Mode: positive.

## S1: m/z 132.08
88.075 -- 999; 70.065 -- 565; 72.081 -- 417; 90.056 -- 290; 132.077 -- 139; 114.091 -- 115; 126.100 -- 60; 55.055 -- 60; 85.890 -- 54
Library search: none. No formula scored well. By mass alone: 70.065 C4H8N+, 55.055 C4H7+. tR 30 s.

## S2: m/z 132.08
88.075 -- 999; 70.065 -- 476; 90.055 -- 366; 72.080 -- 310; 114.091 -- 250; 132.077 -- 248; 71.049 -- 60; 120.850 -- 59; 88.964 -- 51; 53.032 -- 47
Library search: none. No formula scored well. By mass alone: 71.049 C4H7O+, 70.065 C4H8N+. tR 85 s.

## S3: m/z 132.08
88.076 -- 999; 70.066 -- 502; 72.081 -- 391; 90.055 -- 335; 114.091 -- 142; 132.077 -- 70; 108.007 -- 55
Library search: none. No formula scored well. By mass alone: 70.066 C4H8N+. tR 140 s.

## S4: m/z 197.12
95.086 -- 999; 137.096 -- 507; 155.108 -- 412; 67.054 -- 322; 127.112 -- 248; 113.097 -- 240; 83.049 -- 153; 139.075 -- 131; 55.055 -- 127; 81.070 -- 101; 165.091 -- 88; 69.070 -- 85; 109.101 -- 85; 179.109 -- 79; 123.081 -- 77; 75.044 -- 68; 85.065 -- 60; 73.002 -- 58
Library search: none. No formula scored well. tR 234 s.

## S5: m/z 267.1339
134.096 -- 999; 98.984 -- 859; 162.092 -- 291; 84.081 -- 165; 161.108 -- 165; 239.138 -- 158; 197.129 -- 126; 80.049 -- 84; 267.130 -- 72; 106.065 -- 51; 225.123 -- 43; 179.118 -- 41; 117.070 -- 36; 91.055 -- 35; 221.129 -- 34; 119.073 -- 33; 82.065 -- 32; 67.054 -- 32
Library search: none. No formula scored well. By mass alone: 134.096 C9H12N+, 106.065 C7H8N+, 84.081 C5H10N+, 80.049 C5H6N+. tR 265 s.

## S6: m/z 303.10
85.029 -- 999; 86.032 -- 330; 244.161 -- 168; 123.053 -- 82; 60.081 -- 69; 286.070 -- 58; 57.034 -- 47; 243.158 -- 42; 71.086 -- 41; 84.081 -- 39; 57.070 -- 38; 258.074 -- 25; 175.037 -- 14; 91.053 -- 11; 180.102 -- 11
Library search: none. No formula scored well. By mass alone: 85.029 C4H5O2+, 60.081 C3H10N+. tR 267 s.

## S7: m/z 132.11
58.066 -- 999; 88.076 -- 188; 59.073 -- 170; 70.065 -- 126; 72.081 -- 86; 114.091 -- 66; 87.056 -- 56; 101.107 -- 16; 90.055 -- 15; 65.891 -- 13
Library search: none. No formula scored well. tR 275 s.

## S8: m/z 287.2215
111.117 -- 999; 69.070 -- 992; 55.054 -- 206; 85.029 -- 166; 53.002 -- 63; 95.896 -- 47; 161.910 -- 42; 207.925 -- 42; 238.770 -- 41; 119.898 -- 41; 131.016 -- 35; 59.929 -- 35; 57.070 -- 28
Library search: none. No formula scored well. By mass alone: 111.117 C8H15+, 85.029 C4H5O2+, 69.070 C5H9+, 55.054 C4H7+. tR 325 s.

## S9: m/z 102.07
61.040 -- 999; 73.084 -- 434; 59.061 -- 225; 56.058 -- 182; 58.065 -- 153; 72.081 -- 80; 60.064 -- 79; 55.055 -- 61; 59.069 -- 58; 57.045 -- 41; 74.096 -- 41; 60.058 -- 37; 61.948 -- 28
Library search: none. No formula scored well. tR 347 s.

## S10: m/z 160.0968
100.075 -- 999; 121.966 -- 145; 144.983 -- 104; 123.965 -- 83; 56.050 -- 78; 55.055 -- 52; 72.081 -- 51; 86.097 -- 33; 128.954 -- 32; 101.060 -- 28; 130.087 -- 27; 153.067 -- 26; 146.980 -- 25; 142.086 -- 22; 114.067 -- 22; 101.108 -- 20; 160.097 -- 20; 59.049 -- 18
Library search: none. No formula scored well. By mass alone: 100.075 C5H10NO+, 72.081 C4H10N+, 56.050 C3H6N+, 55.055 C4H7+. tR 356 s.

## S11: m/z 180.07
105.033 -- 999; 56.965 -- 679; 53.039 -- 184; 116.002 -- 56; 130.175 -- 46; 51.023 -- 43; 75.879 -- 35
Likely calcium adduct ion: CaC8H14NO+. tR 372 s.

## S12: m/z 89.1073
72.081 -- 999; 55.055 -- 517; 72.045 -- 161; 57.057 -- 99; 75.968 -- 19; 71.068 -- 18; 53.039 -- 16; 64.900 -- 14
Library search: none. No formula scored well. By mass alone: 72.081 C4H10N+. tR 378 s.

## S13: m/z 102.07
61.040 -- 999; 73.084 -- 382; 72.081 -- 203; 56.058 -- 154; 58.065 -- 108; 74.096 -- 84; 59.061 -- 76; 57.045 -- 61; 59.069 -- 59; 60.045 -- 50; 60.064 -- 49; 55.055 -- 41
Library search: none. No formula scored well. tR 411 s.

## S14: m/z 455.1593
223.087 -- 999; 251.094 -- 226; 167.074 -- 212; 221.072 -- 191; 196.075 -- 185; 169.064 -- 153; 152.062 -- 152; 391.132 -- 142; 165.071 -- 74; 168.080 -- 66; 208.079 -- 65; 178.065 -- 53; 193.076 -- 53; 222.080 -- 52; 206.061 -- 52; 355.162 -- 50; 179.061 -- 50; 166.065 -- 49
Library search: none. No formula scored well. tR 428 s.

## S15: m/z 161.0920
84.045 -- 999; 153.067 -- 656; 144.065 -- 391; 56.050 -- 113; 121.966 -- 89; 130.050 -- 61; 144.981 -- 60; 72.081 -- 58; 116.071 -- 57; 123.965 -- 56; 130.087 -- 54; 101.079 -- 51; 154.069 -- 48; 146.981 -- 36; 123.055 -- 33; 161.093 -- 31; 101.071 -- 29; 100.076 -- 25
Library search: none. No formula scored well. By mass alone: 144.065 C6H10NO3+, 130.087 C6H12NO2+, 130.050 C5H8NO3+, 84.045 C4H6NO+, 72.081 C4H10N+, 56.050 C3H6N+. tR 436 s.

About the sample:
Sample origin: Homo sapiens
MS platform: Q Exactive
Method: pHILIC, Q Exactive, positive mode MS/MS
Clinical group: resistant hypertension patients
Extract: chloroform/methanol/water (1:3:1)
Smoking: ExSmoker
Material: urine
Data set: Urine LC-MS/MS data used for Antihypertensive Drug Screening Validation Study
